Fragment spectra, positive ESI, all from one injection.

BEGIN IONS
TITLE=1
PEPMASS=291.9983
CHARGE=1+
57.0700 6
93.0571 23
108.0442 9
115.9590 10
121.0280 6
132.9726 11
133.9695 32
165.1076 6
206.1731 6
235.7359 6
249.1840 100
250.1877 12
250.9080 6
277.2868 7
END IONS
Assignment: By mass alone: 57.0700 C4H9+. No formula scored well. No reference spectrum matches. Elutes at 17.8 min.

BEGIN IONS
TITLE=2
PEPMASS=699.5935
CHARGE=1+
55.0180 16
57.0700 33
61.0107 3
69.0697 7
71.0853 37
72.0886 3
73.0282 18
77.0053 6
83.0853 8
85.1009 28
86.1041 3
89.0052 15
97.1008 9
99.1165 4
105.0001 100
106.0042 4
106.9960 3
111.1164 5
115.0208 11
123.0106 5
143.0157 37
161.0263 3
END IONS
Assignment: Ion formula probably C42H83O5S+. A better scan would help confirm this. (p = 0.71). Elutes at 18.4 min.
Candidates for C42H82O5S [M+H]+, with the chance of each: octadecyl 3-(3-octadecoxy-3-oxopropyl)sulfinylpropanoate, CCCCCCCCCCCCCCCCCCOC(=O)CCS(=O)CCC(=O)OCCCCCCCCCCCCCCCCCC (0.17); none of these (0.83)
Peaks: 55.0180: C3H3O+; 57.0700: C4H9+; 69.0697: C5H9+; 71.0853: C5H11+; 73.0282: C3H5O2+; 77.0053: C2H5OS+; 83.0853: C6H11+; 85.1009: C6H13+; 89.0052: C3H5OS+; 97.1008: C7H13+; 105.0001: C3H5O2S+; 111.1164: C8H15+; 115.0208: C5H7OS+; 123.0106: C3H7O3S+; 143.0157: C6H7O2S+

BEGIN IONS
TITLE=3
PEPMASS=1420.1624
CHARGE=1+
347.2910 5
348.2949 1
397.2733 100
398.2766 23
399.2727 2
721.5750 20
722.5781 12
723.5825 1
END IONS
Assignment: Ion C84H164NaO10S2+, likely [2M+Na]+ of C42H82O5S; structure open. Another ion of the same compound would help confirm this. (p = 0.82). Elutes at 16.8 min.
Peaks: 347.2910: C21H40NaO2+

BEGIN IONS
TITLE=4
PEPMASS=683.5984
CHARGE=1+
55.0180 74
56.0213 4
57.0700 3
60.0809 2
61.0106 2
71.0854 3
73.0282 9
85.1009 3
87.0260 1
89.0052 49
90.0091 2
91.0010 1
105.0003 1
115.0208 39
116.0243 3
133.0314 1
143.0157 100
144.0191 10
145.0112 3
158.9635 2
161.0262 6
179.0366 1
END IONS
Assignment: By mass alone: 73.0282 C3H5O2+, 55.0180 C3H3O+. Ranked ion formulas (unconfirmed): C42H83O4S+ (score 0.10, explains 77%). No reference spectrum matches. Elutes at 19.7 min.

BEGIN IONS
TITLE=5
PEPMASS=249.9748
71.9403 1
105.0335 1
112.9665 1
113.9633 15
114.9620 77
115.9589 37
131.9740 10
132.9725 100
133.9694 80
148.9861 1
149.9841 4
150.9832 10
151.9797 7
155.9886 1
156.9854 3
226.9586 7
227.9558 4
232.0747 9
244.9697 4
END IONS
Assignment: Reads as inorganic or metal-containing ion. (p = 0.80). Elutes at 14.2 min.

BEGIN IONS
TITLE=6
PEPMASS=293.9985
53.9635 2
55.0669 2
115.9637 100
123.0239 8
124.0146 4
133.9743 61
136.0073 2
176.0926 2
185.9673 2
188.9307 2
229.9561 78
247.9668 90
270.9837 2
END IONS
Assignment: Reads as inorganic or metal-containing ion. (p = 0.80). Elutes at 20.9 min.

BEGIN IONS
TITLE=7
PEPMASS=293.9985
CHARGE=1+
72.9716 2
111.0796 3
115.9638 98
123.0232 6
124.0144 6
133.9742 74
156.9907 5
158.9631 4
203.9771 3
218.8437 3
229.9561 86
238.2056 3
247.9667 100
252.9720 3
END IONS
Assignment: Reads as inorganic or metal-containing ion. (p = 0.80). Elutes at 15.8 min.

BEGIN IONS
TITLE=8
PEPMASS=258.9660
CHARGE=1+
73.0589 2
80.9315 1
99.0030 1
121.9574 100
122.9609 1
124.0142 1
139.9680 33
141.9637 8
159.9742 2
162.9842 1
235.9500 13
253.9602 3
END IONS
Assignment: Reads as inorganic or metal-containing ion. (p = 0.80). Elutes at 20.9 min.

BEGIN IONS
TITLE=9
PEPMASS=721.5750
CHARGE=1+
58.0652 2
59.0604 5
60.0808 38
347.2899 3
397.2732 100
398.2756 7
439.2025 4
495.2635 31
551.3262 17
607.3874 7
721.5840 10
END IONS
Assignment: Ion formula probably C42H82NaO5S+. Another ion of the same compound would help confirm this. (p = 0.71). Elutes at 15.8 min.
Peaks: 397.2732: C21H42NaO3S+

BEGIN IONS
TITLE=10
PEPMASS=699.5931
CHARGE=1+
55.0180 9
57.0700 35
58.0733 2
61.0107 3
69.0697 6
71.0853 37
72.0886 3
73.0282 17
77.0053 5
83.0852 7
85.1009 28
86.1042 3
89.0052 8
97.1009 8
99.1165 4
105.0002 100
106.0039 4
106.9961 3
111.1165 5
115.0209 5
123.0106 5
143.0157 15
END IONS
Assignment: Ion formula probably C42H83O5S+. A better scan would help confirm this. (p = 0.70). Elutes at 17.1 min.
Candidates for C42H82O5S [M+H]+, with the chance of each: octadecyl 3-(3-octadecoxy-3-oxopropyl)sulfinylpropanoate, CCCCCCCCCCCCCCCCCCOC(=O)CCS(=O)CCC(=O)OCCCCCCCCCCCCCCCCCC (0.17); none of these (0.83)
Peaks: 55.0180: C3H3O+; 57.0700: C4H9+; 69.0697: C5H9+; 71.0853: C5H11+; 73.0282: C3H5O2+; 77.0053: C2H5OS+; 83.0852: C6H11+; 85.1009: C6H13+; 89.0052: C3H5OS+; 97.1009: C7H13+; 105.0002: C3H5O2S+; 111.1165: C8H15+; 115.0209: C5H7OS+; 123.0106: C3H7O3S+; 143.0157: C6H7O2S+

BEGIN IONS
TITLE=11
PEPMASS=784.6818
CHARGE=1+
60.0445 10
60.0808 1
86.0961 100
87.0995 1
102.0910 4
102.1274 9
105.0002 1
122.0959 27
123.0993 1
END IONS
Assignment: By mass alone: 122.0959 C8H12N+, 102.1274 C6H16N+, 86.0961 C5H12N+, 60.0445 C2H6NO+. No formula scored well. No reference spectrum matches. Elutes at 18.0 min.

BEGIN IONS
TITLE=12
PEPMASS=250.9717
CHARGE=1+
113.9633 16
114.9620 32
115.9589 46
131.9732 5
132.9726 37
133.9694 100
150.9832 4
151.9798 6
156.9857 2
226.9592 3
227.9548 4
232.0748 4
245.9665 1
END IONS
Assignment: Reads as inorganic or metal-containing ion. (p = 0.80). Elutes at 15.7 min.

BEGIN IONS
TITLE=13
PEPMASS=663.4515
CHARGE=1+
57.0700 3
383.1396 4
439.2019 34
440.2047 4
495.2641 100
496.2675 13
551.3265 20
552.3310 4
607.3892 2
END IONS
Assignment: [M+H]+ of C42H63O4P; probably Tris(2,4-di-tert-butylphenyl)phosphate, CC(C)(C)c1ccc(OP(=O)(Oc2ccc(C(C)(C)C)cc2C(C)(C)C)Oc2ccc(C(C)(C)C)cc2C(C)(C)C)c(C(C)(C)C)c1 or a near isomer. (p = 0.74). Elutes at 15.7 min.
Candidates for C42H63O4P [M+H]+, with the chance of each: Tris(2,4-di-tert-butylphenyl)phosphate, CC(C)(C)c1ccc(OP(=O)(Oc2ccc(C(C)(C)C)cc2C(C)(C)C)Oc2ccc(C(C)(C)C)cc2C(C)(C)C)c(C(C)(C)C)c1 (0.41); none of these (0.59)
Peaks: 383.1396: C22H24O4P+; 439.2019: C26H32O4P+; 495.2641: C30H40O4P+; 551.3265: C34H48O4P+

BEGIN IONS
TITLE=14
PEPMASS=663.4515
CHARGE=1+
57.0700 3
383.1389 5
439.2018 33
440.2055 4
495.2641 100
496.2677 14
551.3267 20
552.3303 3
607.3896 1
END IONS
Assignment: [M+H]+ of C42H63O4P; probably Tris(2,4-di-tert-butylphenyl)phosphate, CC(C)(C)c1ccc(OP(=O)(Oc2ccc(C(C)(C)C)cc2C(C)(C)C)Oc2ccc(C(C)(C)C)cc2C(C)(C)C)c(C(C)(C)C)c1 or a near isomer. (p = 0.74). Elutes at 18.1 min.
Candidates for C42H63O4P [M+H]+, with the chance of each: Tris(2,4-di-tert-butylphenyl)phosphate, CC(C)(C)c1ccc(OP(=O)(Oc2ccc(C(C)(C)C)cc2C(C)(C)C)Oc2ccc(C(C)(C)C)cc2C(C)(C)C)c(C(C)(C)C)c1 (0.41); none of these (0.59)
Peaks: 383.1389: C22H24O4P+; 439.2018: C26H32O4P+; 495.2641: C30H40O4P+; 551.3267: C34H48O4P+

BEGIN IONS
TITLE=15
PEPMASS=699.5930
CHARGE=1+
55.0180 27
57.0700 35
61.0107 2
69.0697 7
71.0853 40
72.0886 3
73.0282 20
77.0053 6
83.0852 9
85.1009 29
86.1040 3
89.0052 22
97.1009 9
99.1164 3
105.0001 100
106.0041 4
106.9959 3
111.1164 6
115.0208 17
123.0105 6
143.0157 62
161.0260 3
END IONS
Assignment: Ion formula probably C42H83O5S+. A better scan would help confirm this. (p = 0.71). Elutes at 15.3 min.
Candidates for C42H82O5S [M+H]+, with the chance of each: octadecyl 3-(3-octadecoxy-3-oxopropyl)sulfinylpropanoate, CCCCCCCCCCCCCCCCCCOC(=O)CCS(=O)CCC(=O)OCCCCCCCCCCCCCCCCCC (0.17); none of these (0.83)
Peaks: 55.0180: C3H3O+; 57.0700: C4H9+; 69.0697: C5H9+; 71.0853: C5H11+; 73.0282: C3H5O2+; 77.0053: C2H5OS+; 83.0852: C6H11+; 85.1009: C6H13+; 89.0052: C3H5OS+; 97.1009: C7H13+; 105.0001: C3H5O2S+; 111.1164: C8H15+; 115.0208: C5H7OS+; 123.0105: C3H7O3S+; 143.0157: C6H7O2S+

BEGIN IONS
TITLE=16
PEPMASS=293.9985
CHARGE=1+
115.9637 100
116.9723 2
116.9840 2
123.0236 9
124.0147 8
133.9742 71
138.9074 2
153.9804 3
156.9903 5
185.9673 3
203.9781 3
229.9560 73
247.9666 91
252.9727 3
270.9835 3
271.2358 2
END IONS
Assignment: Reads as inorganic or metal-containing ion. (p = 0.80). Elutes at 14.5 min.

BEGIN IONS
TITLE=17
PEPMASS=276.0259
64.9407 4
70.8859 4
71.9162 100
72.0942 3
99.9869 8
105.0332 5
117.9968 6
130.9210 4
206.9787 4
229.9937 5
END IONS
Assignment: Reads as inorganic or metal-containing ion. (p = 0.65). Elutes at 15.4 min.

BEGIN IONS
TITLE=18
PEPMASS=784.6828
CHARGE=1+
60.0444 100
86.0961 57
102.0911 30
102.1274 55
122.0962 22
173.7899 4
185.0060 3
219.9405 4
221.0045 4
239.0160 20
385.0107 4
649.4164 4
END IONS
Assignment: By mass alone: 122.0962 C8H12N+, 102.1274 C6H16N+, 102.0911 C5H12NO+, 86.0961 C5H12N+, 60.0444 C2H6NO+. No formula scored well. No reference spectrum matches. Elutes at 20.3 min.

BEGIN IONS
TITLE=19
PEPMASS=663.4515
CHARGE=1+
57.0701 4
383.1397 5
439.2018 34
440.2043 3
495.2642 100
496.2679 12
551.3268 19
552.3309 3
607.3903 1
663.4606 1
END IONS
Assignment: [M+H]+ of C42H63O4P; probably Tris(2,4-di-tert-butylphenyl)phosphate, CC(C)(C)c1ccc(OP(=O)(Oc2ccc(C(C)(C)C)cc2C(C)(C)C)Oc2ccc(C(C)(C)C)cc2C(C)(C)C)c(C(C)(C)C)c1 or a near isomer. (p = 0.74). Elutes at 16.6 min.
Candidates for C42H63O4P [M+H]+, with the chance of each: Tris(2,4-di-tert-butylphenyl)phosphate, CC(C)(C)c1ccc(OP(=O)(Oc2ccc(C(C)(C)C)cc2C(C)(C)C)Oc2ccc(C(C)(C)C)cc2C(C)(C)C)c(C(C)(C)C)c1 (0.41); none of these (0.59)
Peaks: 383.1397: C22H24O4P+; 439.2018: C26H32O4P+; 495.2642: C30H40O4P+; 551.3268: C34H48O4P+

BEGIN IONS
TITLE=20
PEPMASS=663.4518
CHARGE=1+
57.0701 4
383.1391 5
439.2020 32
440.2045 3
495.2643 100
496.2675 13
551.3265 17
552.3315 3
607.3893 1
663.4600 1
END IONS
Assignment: [M+H]+ of C42H63O4P; probably Tris(2,4-di-tert-butylphenyl)phosphate, CC(C)(C)c1ccc(OP(=O)(Oc2ccc(C(C)(C)C)cc2C(C)(C)C)Oc2ccc(C(C)(C)C)cc2C(C)(C)C)c(C(C)(C)C)c1 or a near isomer. Class: Organic phosphoric acids and derivatives. (p = 0.74). Elutes at 16.2 min.
Candidates for C42H63O4P [M+H]+, with the chance of each: Tris(2,4-di-tert-butylphenyl)phosphate, CC(C)(C)c1ccc(OP(=O)(Oc2ccc(C(C)(C)C)cc2C(C)(C)C)Oc2ccc(C(C)(C)C)cc2C(C)(C)C)c(C(C)(C)C)c1 (0.41); none of these (0.59)
Peaks: 383.1391: C22H24O4P+; 439.2020: C26H32O4P+; 495.2643: C30H40O4P+; 551.3265: C34H48O4P+

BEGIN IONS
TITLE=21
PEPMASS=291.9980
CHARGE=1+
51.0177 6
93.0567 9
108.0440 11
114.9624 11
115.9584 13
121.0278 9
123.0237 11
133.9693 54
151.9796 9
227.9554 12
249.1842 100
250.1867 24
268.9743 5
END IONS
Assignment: By mass alone: 121.0278 C7H5O2+. No formula scored well. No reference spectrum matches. Elutes at 15.4 min.

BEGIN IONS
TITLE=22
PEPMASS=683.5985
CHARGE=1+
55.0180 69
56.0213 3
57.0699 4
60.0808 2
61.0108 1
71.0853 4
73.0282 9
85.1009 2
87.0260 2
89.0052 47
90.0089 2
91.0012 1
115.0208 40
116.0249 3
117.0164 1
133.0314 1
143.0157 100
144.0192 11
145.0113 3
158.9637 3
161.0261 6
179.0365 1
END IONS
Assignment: By mass alone: 73.0282 C3H5O2+, 55.0180 C3H3O+. Ranked ion formulas (unconfirmed): C42H83O4S+ (score 0.11, explains 79%). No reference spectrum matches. Elutes at 15.1 min.

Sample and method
Acquired on: Q Exactive Plus
Study design: Staphylococcus aureus lipoprotein Lpl1 from strain SA113 was digested with trypsin and the resulting lipopeptides analysed by LC-MS/MS to determine their lipid moiety structures (diacyl and triacyl).
Run type: standard
Title: Staphylococcus aureus lipopeptides
